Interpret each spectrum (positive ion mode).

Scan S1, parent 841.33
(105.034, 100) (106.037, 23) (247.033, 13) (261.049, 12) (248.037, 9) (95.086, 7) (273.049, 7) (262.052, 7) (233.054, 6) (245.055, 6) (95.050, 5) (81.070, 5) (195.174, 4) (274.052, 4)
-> Fragments with one fitting formula: 95.086 C7H11+, 95.050 C6H7O+. Elutes at 465 s.

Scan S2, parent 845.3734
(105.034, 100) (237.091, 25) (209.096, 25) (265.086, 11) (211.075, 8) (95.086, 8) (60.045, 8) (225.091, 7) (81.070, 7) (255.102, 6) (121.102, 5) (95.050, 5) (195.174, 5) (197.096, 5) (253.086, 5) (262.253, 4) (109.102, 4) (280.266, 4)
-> Fragments with one fitting formula: 121.102 C9H13+, 95.086 C7H11+, 95.050 C6H7O+, 81.070 C6H9+. Elutes at 465 s.

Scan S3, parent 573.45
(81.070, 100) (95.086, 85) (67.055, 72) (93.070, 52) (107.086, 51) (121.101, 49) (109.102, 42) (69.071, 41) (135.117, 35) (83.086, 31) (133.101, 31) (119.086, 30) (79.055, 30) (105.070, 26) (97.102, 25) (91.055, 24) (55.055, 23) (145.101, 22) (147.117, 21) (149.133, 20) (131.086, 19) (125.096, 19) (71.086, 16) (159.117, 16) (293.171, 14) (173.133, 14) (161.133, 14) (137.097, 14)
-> Fragments with one fitting formula: 173.133 C13H17+, 161.133 C12H17+, 159.117 C12H15+, 149.133 C11H17+, 147.117 C11H15+, 145.101 C11H13+, 137.097 C9H13O+, 135.117 C10H15+, 133.101 C10H13+, 131.086 C10H11+, 125.096 C8H13O+, 121.101 C9H13+, 119.086 C9H11+, 109.102 C8H13+, 107.086 C8H11+, 105.070 C8H9+, 97.102 C7H13+, 95.086 C7H11+, 93.070 C7H9+, 91.055 C7H7+, 83.086 C6H11+, 81.070 C6H9+, 79.055 C6H7+, 71.086 C5H11+, 69.071 C5H9+, 67.055 C5H7+. Often a marker: 91.055 (benzyl or tropylium); isomers are possible. Elutes at 467 s.

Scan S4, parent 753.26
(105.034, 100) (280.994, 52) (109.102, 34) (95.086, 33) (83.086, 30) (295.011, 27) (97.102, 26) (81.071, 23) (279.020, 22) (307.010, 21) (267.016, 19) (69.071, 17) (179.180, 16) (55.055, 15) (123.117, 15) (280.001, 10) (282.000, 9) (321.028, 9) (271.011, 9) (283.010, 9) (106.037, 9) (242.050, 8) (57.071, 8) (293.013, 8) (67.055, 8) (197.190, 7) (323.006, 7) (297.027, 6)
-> Fragments with one fitting formula: 123.117 C9H15+, 109.102 C8H13+, 97.102 C7H13+, 95.086 C7H11+, 83.086 C6H11+, 81.071 C6H9+, 67.055 C5H7+. Elutes at 469 s.

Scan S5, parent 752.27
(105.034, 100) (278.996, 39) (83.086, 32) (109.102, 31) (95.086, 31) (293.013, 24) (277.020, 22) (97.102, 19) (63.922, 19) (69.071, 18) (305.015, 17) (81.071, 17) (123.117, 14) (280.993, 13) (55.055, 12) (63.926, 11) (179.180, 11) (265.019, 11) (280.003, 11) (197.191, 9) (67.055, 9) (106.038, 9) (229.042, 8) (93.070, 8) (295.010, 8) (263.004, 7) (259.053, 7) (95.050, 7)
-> Fragments with one fitting formula: 123.117 C9H15+, 109.102 C8H13+, 97.102 C7H13+, 95.086 C7H11+, 95.050 C6H7O+, 93.070 C7H9+, 83.086 C6H11+. Elutes at 470 s.

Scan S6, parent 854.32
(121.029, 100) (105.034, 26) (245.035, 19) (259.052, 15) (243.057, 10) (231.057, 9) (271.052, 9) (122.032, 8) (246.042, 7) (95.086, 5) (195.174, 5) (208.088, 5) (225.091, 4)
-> Ion formula probably C45H54ClO14+. The selected precursor is its M+1 isotope peak. (p = 0.79). Elutes at 471 s.

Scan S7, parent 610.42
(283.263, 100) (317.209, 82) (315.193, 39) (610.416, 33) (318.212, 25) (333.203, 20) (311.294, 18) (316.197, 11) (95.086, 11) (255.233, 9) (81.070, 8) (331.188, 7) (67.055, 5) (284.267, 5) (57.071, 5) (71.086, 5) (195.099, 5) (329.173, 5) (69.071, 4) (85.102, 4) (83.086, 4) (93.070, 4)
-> Fragments with one fitting formula: 95.086 C7H11+, 81.070 C6H9+, 67.055 C5H7+, 57.071 C4H9+. Elutes at 472 s.

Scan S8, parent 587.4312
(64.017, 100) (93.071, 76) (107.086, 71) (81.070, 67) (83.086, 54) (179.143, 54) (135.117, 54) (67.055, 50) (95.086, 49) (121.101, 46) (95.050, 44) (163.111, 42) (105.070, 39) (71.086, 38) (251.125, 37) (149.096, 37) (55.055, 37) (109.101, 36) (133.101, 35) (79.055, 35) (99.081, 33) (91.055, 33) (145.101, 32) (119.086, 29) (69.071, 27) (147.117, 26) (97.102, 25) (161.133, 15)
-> Fragments with one fitting formula: 161.133 C12H17+, 149.096 C10H13O+, 147.117 C11H15+, 145.101 C11H13+, 135.117 C10H15+, 133.101 C10H13+, 121.101 C9H13+, 119.086 C9H11+, 109.101 C8H13+, 107.086 C8H11+, 105.070 C8H9+, 99.081 C6H11O+, 97.102 C7H13+, 95.086 C7H11+, 95.050 C6H7O+, 93.071 C7H9+, 91.055 C7H7+, 83.086 C6H11+, 81.070 C6H9+, 79.055 C6H7+, 71.086 C5H11+, 69.071 C5H9+. Often a marker: 91.055 (benzyl or tropylium); isomers are possible. Elutes at 472 s.

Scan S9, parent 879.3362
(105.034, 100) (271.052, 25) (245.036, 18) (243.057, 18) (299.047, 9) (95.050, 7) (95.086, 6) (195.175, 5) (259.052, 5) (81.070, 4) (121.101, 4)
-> Fragments with one fitting formula: 95.086 C7H11+, 95.050 C6H7O+. Elutes at 473 s.

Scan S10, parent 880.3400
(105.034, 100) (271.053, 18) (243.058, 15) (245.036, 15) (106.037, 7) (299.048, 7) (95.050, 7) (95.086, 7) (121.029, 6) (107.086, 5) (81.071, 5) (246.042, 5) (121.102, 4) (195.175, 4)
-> Fragments with one fitting formula: 95.086 C7H11+, 95.050 C6H7O+. Elutes at 473 s.

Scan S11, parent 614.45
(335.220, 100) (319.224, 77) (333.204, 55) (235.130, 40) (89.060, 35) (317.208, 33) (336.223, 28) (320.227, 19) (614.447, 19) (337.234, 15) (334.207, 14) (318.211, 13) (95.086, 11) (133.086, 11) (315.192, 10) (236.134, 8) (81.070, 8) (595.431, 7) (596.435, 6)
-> Fragments with one fitting formula: 133.086 C6H13O3+, 95.086 C7H11+, 89.060 C4H9O2+, 81.070 C6H9+. Often a marker: 89.060 (polyethylene glycol unit); isomers are possible. Elutes at 474 s.

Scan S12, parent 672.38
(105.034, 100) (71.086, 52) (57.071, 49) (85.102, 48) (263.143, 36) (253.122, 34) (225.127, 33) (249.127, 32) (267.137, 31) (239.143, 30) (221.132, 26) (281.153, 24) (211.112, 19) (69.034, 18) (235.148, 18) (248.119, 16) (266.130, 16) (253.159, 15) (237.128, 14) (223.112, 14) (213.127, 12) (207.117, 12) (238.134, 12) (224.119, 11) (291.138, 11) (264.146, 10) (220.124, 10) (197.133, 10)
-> Fragments with one fitting formula: 85.102 C6H13+, 71.086 C5H11+, 69.034 C4H5O+. Elutes at 477 s.

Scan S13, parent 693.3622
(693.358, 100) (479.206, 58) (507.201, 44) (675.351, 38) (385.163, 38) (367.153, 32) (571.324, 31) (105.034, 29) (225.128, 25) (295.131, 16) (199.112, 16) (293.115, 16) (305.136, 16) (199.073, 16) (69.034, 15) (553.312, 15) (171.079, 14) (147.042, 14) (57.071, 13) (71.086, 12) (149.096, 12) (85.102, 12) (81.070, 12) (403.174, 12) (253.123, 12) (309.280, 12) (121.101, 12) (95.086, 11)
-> Fragments with one fitting formula: 149.096 C10H13O+, 121.101 C9H13+, 95.086 C7H11+, 85.102 C6H13+, 81.070 C6H9+, 71.086 C5H11+, 69.034 C4H5O+. Elutes at 477 s.

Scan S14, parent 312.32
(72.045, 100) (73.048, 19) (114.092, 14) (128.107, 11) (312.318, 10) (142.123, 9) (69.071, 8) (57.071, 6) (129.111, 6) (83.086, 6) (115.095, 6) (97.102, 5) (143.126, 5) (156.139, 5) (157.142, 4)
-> Fragments with one fitting formula: 97.102 C7H13+, 83.086 C6H11+, 72.045 C3H6NO+. Elutes at 478 s.

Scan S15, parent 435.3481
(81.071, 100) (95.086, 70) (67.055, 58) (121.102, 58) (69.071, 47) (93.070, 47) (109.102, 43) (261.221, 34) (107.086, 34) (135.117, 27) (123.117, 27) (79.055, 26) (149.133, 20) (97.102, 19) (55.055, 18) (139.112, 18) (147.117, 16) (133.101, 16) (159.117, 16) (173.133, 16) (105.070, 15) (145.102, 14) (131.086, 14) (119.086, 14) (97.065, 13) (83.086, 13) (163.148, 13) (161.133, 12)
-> Fragments with one fitting formula: 173.133 C13H17+, 163.148 C12H19+, 161.133 C12H17+, 159.117 C12H15+, 149.133 C11H17+, 145.102 C11H13+, 139.112 C9H15O+, 135.117 C10H15+, 133.101 C10H13+, 131.086 C10H11+, 123.117 C9H15+, 121.102 C9H13+, 119.086 C9H11+, 109.102 C8H13+, 107.086 C8H11+, 105.070 C8H9+, 97.102 C7H13+, 97.065 C6H9O+, 95.086 C7H11+, 93.070 C7H9+, 83.086 C6H11+, 81.071 C6H9+, 79.055 C6H7+. Elutes at 479 s.

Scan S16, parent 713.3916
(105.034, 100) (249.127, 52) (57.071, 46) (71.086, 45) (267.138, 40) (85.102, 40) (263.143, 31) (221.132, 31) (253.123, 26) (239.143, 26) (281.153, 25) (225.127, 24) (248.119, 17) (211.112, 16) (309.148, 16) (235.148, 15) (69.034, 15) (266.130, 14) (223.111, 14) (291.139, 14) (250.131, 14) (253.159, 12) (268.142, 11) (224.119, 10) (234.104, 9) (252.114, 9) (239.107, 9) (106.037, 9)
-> Fragments with one fitting formula: 85.102 C6H13+, 71.086 C5H11+, 69.034 C4H5O+. Elutes at 484 s.

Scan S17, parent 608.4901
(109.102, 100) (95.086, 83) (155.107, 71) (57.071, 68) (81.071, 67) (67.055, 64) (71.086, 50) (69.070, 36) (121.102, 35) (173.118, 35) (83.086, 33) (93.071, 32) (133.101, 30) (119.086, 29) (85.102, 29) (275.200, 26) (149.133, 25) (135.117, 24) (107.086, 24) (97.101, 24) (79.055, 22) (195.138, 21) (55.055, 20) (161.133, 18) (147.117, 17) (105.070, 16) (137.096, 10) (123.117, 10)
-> Fragments with one fitting formula: 173.118 C9H17O3+, 161.133 C12H17+, 155.107 C9H15O2+, 149.133 C11H17+, 147.117 C11H15+, 137.096 C9H13O+, 135.117 C10H15+, 133.101 C10H13+, 123.117 C9H15+, 121.102 C9H13+, 119.086 C9H11+, 109.102 C8H13+, 107.086 C8H11+, 105.070 C8H9+, 97.101 C7H13+, 95.086 C7H11+, 93.071 C7H9+, 85.102 C6H13+, 83.086 C6H11+, 81.071 C6H9+, 79.055 C6H7+, 71.086 C5H11+, 69.070 C5H9+, 55.055 C4H7+. Elutes at 485 s.

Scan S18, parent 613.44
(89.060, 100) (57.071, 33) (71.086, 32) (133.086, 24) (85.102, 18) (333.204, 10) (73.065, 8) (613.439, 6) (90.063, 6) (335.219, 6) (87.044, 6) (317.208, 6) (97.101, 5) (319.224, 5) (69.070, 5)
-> Fragments with one fitting formula: 133.086 C6H13O3+, 97.101 C7H13+, 89.060 C4H9O2+, 87.044 C4H7O2+, 85.102 C6H13+, 73.065 C4H9O+, 71.086 C5H11+, 57.071 C4H9+. Often a marker: 133.086 (polyethylene glycol unit), 89.060 (polyethylene glycol unit); isomers are possible. Elutes at 490 s.

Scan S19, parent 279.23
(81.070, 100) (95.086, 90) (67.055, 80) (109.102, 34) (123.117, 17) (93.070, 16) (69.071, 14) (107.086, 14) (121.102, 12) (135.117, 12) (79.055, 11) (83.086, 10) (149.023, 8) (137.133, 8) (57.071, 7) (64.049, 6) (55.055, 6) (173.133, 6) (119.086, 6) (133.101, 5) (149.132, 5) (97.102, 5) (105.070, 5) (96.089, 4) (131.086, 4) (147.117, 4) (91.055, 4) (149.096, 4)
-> Fragments with one fitting formula: 133.101 C10H13+, 83.086 C6H11+, 79.055 C6H7+, 69.071 C5H9+, 67.055 C5H7+. Elutes at 493 s.

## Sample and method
Sample origin: Euphorbiaceae
Acquired on: Q-Exactive Plus
Study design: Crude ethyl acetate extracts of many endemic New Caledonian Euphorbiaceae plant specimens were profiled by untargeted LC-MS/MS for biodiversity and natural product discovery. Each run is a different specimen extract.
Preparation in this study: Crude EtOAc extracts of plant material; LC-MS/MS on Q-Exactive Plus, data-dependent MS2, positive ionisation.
Setting: New Caledonia
Material: plant crude extract
Extract: ethyl acetate
Method: Q-Exactive Plus, ddMS2, positive mode
Project: New Caledonian Euphorbiaceae part2
